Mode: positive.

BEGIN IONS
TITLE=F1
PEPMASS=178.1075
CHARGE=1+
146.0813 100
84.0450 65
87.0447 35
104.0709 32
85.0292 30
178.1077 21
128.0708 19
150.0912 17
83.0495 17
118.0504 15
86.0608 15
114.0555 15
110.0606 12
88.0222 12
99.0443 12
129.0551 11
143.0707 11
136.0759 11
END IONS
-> Ion C7H16NO4+, likely [M+H]+ of C7H15NO4; structure open. Observed at 52 s.
Assigned peaks: 178.1077: precursor; 146.0813: C6H12NO3+ (loss of CH4O); 143.0707: C7H11O3+ (loss of H2O + NH3); 129.0551: C6H9O3+ (loss of CH7NO); 128.0708: C6H10NO2+ (loss of CH6O2); 118.0504: C4H8NO3+ (loss of C3H8O); 114.0555: C5H8NO2+ (loss of C2H8O2); 110.0606: C6H8NO+ (loss of CH8O3); 104.0709: C4H10NO2+ (loss of C3H6O2); 99.0443: C5H7O2+ (loss of C2H9NO2); 87.0447: C4H7O2+ (loss of C3H9NO2); 86.0608: C4H8NO+ (loss of C3H8O3); 85.0292: C4H5O2+ (loss of C3H11NO2); 84.0450: C4H6NO+ (loss of C3H10O3); 83.0495: C5H7O+ (loss of C2H9NO3)

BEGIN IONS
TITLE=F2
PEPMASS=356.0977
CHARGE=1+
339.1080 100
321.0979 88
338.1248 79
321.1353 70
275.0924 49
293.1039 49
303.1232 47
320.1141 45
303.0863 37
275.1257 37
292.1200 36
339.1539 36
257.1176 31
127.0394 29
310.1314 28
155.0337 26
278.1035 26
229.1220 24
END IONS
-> Low-mass fragments fit 127.0394 C6H7O3+. Observed at 172 s.

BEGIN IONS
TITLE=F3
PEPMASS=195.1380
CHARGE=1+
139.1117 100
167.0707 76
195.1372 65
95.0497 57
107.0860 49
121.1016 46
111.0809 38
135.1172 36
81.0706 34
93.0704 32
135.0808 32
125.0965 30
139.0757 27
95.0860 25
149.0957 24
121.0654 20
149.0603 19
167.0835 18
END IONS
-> Ion C12H19O2+, likely [M+H]+ of C12H18O2; structure open. Observed at 613 s.
Assigned peaks: 195.1372: precursor; 149.0957: C10H13O+ (loss of C2H6O); 139.1117: C9H15O+ (loss of C3H4O); 139.0757: C8H11O2+ (loss of C4H8); 135.1172: C10H15+ (loss of C2H4O2); 135.0808: C9H11O+ (loss of C3H8O); 125.0965: C8H13O+ (loss of C4H6O); 121.1016: C9H13+ (loss of C3H6O2); 121.0654: C8H9O+ (loss of C4H10O); 111.0809: C7H11O+ (loss of C5H8O); 107.0860: C8H11+ (loss of C4H8O2); 95.0860: C7H11+ (loss of C5H8O2); 95.0497: C6H7O+ (loss of C6H12O); 93.0704: C7H9+ (loss of C5H10O2); 81.0706: C6H9+ (loss of C6H10O2)

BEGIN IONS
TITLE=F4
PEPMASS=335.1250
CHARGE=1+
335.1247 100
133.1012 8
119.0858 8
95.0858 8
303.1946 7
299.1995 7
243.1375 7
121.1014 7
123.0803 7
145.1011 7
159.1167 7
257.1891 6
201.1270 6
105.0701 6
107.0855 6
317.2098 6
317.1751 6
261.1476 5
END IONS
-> Likely Benzyl butyl phthalate, CCCCOC(=O)c1ccccc1C(=O)OCc1ccccc1 or a close isomer (C19H20O4, [M+Na]+). This ion alone may not settle the call. Observed at 630 s.
Assigned peaks: 335.1247: precursor; 159.1167: C12H15+ (loss of C7H5NaO4); 145.1011: C11H13+ (loss of C8H7NaO4); 133.1012: C10H13+; 123.0803: C8H11O+; 121.1014: C9H13+; 119.0858: C9H11+; 107.0855: C8H11+; 105.0701: C8H9+; 95.0858: C7H11+

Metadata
Source given for the study: environmental samples
Mass spectrometer: Q Exactive
Preparation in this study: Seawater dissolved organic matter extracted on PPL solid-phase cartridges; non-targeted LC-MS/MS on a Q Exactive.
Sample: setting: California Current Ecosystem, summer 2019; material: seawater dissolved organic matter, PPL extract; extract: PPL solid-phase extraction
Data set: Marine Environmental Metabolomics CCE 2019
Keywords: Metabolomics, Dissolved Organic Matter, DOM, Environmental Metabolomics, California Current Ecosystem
